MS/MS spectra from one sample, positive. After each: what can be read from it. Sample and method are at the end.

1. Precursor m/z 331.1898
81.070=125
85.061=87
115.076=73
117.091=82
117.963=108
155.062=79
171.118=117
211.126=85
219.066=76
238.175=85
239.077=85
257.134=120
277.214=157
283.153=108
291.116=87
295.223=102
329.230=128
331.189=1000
Best ion formula, uncertain: C20H27O4+. A better scan would help confirm this. Elutes at 5.1 min.

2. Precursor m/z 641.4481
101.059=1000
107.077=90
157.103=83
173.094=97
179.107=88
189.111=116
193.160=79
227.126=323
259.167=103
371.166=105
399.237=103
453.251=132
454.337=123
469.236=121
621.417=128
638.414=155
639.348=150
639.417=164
Best ion formula, uncertain: C32H65O12+. A better scan would help confirm this. Elutes at 5.5 min.
Peak assignments: m/z 101.059 C5H9O2+; m/z 179.107 C11H15O2+; m/z 189.111 C9H17O4+; m/z 227.126 C12H19O4+

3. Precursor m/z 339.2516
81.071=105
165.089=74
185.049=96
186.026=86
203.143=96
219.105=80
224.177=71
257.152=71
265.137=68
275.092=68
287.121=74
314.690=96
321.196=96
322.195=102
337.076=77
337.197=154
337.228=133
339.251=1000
Best ion formula, uncertain: C20H35O4+. A better scan would help confirm this. Elutes at 5.3 min.

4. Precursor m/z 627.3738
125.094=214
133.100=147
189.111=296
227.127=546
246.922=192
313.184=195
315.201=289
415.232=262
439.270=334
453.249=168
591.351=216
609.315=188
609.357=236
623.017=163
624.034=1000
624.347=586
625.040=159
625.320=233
Best ion formula, uncertain: C33H55O11+. Elutes at 5.4 min.

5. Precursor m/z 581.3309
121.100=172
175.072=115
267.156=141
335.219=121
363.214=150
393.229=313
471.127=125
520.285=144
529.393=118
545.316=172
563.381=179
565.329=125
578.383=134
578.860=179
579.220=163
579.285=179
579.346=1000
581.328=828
Low-mass fragments fit 121.100 C9H13+. No formula scored well. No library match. Elutes at 5.2 min.

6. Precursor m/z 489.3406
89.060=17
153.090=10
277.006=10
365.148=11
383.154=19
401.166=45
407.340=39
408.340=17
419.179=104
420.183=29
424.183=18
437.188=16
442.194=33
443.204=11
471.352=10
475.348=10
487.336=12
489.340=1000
Best ion formula, uncertain: C24H50NaO8+. Another ion of the same compound would help confirm this. Elutes at 5.7 min.

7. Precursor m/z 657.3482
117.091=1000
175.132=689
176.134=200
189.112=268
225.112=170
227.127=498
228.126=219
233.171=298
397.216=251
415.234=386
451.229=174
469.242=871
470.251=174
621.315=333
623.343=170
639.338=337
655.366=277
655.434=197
Best ion formula, uncertain: C33H53O13+. Elutes at 5.2 min.

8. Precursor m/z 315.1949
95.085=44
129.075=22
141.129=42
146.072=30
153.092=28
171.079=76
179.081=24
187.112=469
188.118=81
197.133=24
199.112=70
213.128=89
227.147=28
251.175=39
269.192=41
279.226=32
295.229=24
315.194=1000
Likely CC(C)c1ccc2c(c1)C(=O)CC1C(C)(C(=O)O)CCCC21C or a close isomer (C20H26O3, [M+H]+). Elutes at 5.5 min.
Candidates for C20H26O3 [M+H]+, with the chance of each: 0.43 CC(C)c1ccc2c(c1)C(=O)CC1C(C)(C(=O)O)CCCC21C; 0.07 CC(C)c1ccc2c(c1)C(=O)C(O)C1C(C)(C=O)CCCC21C; 0.04 12-Oxograndiflorenic acid, C=C1CC23CCC4C(C)(C(=O)O)CCCC4(C)C2=CC(=O)C1C3; 0.46 not listed
Peak assignments: m/z 95.085 C7H11+; m/z 171.079 C12H11O+ loss of C8H16O2; m/z 187.112 C13H15O+ loss of C7H12O2; m/z 188.118 C13H16O+•; m/z 199.112 C14H15O+ loss of C6H12O2; m/z 315.194 precursor

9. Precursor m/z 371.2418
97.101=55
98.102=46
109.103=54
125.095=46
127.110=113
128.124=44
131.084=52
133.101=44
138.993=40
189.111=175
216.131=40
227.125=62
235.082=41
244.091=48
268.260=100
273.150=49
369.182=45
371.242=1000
Best ion formula, uncertain: C20H35O6+. A better scan would help confirm this. Elutes at 5.3 min.

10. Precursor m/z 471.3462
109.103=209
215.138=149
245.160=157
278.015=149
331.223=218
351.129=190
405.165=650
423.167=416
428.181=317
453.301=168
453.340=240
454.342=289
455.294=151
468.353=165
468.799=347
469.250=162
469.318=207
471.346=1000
Best ion formula, uncertain: C30H47O4+. Much of the strong signal is not assigned to this ion. Elutes at 5.4 min.

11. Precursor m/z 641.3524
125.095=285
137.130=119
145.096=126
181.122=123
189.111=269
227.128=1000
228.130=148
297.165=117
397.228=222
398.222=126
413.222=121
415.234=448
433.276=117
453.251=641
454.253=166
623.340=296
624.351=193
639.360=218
Best ion formula, uncertain: C33H53O12+. Another ion of the same compound would help confirm this. Elutes at 5.4 min.

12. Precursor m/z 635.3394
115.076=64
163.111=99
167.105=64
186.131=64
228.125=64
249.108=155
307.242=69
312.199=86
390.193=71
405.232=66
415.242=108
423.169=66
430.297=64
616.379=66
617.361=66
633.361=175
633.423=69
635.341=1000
Low-mass fragments fit 163.111 C11H15O+. No formula scored well. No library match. Elutes at 5.3 min.

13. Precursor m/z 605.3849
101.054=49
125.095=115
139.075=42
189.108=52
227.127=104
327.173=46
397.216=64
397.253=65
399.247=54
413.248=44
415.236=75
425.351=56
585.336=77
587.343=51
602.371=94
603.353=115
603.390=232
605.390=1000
Low-mass fragments fit 139.075 C8H11O2+. No formula scored well. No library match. Elutes at 5.2 min.

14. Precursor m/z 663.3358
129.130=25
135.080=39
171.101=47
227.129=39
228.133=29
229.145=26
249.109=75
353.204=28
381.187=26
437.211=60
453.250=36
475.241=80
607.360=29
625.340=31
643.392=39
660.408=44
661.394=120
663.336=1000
Best ion formula, uncertain: C33H52NaO12+. A better scan would help confirm this. Elutes at 5.4 min.

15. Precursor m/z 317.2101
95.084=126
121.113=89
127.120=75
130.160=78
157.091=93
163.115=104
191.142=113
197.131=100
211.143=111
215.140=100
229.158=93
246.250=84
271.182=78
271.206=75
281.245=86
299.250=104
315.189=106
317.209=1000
Composition C20H29O3+; not identified further. A better scan would help confirm this. Elutes at 5.3 min.

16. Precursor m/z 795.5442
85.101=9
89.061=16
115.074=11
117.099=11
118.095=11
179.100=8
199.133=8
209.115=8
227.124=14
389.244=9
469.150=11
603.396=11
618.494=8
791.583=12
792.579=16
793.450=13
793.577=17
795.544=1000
Composition C39H80NaO14+; not identified further. Another ion of the same compound would help confirm this. Elutes at 5.7 min.

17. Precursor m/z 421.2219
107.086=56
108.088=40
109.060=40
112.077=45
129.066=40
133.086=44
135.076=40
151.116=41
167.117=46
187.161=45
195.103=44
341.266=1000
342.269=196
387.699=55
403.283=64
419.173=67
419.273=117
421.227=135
C18H38NaO7S+; most likely C18H38O7S as [M+Na]+. No structure assigned. A better scan would help confirm this. Elutes at 5.6 min.
Candidates for C18H38O7S [M+Na]+, with the chance of each: 0.45 2-[2-(2-dodecoxyethoxy)ethoxy]ethyl hydrogen sulfate, CCCCCCCCCCCCOCCOCCOCCOS(=O)(=O)O; 0.55 not listed
Peak assignments: m/z 133.086 C6H13O3+; m/z 341.266 C18H38NaO4+ loss of SO3; m/z 421.227 precursor

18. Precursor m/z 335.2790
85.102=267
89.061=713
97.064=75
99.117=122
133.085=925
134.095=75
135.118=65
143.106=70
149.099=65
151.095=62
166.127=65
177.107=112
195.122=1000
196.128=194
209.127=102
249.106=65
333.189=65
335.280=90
C18H39O5+; most likely C18H38O5 as [M+H]+. No structure assigned. A better scan would help confirm this. Elutes at 5.7 min.
Candidates for C18H38O5 [M+H]+, with the chance of each: 0.31 2-[2-[2-(2-decoxyethoxy)ethoxy]ethoxy]ethanol, CCCCCCCCCCOCCOCCOCCOCCO; 0.69 not listed
Peak assignments: m/z 97.064 C6H9O+; m/z 99.117 C7H15+; m/z 143.106 C8H15O2+ loss of C10H24O3; m/z 195.122 C8H19O5+ loss of C10H20; m/z 335.280 precursor

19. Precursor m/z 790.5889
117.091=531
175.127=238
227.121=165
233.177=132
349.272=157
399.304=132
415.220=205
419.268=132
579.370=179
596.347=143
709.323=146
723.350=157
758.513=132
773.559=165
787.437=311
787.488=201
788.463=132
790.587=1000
Best ion formula, uncertain: C39H84NO14+. Another ion of the same compound would help confirm this. Elutes at 5.7 min.

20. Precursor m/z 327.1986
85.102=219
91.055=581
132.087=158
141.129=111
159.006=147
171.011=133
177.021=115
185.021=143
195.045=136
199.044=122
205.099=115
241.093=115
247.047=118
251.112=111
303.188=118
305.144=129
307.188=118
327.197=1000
Best ion formula, uncertain: C18H31O3S+. Elutes at 5.6 min.

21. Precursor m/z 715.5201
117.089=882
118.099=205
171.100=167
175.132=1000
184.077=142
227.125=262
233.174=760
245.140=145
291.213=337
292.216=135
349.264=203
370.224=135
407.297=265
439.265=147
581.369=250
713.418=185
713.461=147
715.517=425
Composition C36H75O13+; not identified further. A better scan would help confirm this. Elutes at 5.4 min.

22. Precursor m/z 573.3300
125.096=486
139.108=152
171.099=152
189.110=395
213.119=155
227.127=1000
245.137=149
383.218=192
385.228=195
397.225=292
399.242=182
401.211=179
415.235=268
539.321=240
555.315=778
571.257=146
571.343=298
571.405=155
Best ion formula, uncertain: C30H45N4O7+. A better scan would help confirm this. Elutes at 5.2 min.
Peak assignments: m/z 125.096 C8H13O+; m/z 213.119 C5H17N4O5+; m/z 227.127 C12H19O4+; m/z 245.137 C12H21O5+; m/z 383.218 C19H31N2O6+ loss of C11H14N2O; m/z 397.225 C27H29N2O+ loss of C3H16N2O6; m/z 399.242 C27H31N2O+ loss of C3H14N2O6; m/z 401.211 C27H29O3+ loss of C3H16N4O4; m/z 415.235 C24H33NO5+•; m/z 555.315 C30H43N4O6+ loss of H2O

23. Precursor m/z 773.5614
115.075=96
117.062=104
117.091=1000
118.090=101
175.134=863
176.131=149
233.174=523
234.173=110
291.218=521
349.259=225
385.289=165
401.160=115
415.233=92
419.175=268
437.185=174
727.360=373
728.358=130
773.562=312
Best ion formula, uncertain: C39H81O14+. A better scan would help confirm this. Elutes at 5.6 min.

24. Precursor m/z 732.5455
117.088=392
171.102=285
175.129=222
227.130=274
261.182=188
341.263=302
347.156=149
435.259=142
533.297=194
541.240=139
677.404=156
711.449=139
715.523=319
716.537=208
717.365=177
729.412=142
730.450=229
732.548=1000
Best ion formula, uncertain: C36H78NO13+. A better scan would help confirm this. Elutes at 5.4 min.

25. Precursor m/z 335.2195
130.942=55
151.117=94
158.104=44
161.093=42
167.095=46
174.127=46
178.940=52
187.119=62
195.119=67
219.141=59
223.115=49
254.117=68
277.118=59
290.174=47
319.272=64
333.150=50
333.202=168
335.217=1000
Best ion formula, uncertain: C18H32NaO4+. A better scan would help confirm this. Elutes at 5.2 min.
